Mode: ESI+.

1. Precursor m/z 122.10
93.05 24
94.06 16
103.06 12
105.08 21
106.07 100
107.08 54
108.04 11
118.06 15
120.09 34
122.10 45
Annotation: Tentative composition C8H12N+. A better scan would help confirm this. tR 615 s.

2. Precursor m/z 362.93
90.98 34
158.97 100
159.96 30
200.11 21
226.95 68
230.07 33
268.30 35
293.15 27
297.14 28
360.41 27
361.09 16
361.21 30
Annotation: Reads as inorganic or metal-containing ion. A better scan would help confirm this. tR 601 s.

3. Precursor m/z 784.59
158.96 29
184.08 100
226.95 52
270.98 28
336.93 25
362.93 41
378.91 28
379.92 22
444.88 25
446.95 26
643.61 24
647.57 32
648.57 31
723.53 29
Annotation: Tentative composition C44H83NO8P+. A better scan would help confirm this. tR 624 s.

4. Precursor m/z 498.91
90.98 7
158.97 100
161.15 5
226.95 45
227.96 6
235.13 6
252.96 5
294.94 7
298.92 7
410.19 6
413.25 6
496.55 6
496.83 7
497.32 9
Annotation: Reads as inorganic or metal-containing ion. tR 623 s.

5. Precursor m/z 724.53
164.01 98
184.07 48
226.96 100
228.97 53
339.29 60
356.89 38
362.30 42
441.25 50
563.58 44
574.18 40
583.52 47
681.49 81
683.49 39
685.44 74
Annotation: Tentative composition C39H76NNaO7P+. Another ion of the same compound would help confirm this. tR 627 s.

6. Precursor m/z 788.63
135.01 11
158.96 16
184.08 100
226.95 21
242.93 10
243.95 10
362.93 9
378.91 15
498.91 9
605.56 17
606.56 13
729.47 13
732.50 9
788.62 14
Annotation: A weak lead: PC 36:1, C44H86NO8P, [M+H]+. A better scan would help confirm this. tR 610 s.

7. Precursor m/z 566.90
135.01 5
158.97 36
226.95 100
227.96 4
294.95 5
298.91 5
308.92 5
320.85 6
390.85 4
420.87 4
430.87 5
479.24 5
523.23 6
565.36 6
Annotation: Reads as inorganic or metal-containing ion. tR 620 s.

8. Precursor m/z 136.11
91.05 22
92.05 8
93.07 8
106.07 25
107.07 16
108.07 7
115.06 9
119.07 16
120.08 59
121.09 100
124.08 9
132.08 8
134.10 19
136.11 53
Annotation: Ion formula C9H14N+; adduct and structure open. tR 605 s.

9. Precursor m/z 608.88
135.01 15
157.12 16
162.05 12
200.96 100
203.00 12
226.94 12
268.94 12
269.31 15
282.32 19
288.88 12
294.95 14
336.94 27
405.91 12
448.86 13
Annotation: Reads as inorganic or metal-containing ion. tR 606 s.

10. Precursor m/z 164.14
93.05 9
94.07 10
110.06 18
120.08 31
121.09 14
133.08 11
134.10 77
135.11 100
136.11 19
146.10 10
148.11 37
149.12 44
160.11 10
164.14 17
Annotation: Ion formula C11H18N+; adduct and structure open. A better scan would help confirm this. tR 619 s.

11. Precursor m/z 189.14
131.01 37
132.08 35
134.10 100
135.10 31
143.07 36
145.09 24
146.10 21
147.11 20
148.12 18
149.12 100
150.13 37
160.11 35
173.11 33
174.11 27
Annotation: Tentative composition C12H17N2+. A better scan would help confirm this. tR 625 s.

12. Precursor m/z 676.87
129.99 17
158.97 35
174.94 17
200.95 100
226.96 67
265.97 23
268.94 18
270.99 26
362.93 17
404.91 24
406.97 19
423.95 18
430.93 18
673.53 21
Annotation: Reads as inorganic or metal-containing ion. tR 623 s.

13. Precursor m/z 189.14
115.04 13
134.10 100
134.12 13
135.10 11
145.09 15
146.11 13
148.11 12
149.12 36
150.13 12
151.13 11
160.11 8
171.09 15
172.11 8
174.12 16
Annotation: Ion formula C12H17N2+; adduct and structure open. A better scan would help confirm this. tR 600 s.

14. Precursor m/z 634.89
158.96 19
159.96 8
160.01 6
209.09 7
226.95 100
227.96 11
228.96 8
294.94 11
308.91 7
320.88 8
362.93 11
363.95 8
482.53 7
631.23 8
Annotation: Reads as inorganic or metal-containing ion. A better scan would help confirm this. tR 598 s.

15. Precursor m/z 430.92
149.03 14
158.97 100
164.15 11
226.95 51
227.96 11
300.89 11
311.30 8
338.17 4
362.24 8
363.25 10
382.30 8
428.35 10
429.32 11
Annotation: Reads as inorganic or metal-containing ion. tR 614 s.

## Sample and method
Sample origin: Homo sapiens
MS platform: maXis
This injection: clinical group: cystic fibrosis; extract: ethyl acetate then methanol; material: sputum; method: Bruker maXis qTOF, positive mode, LC-MS/MS
Title: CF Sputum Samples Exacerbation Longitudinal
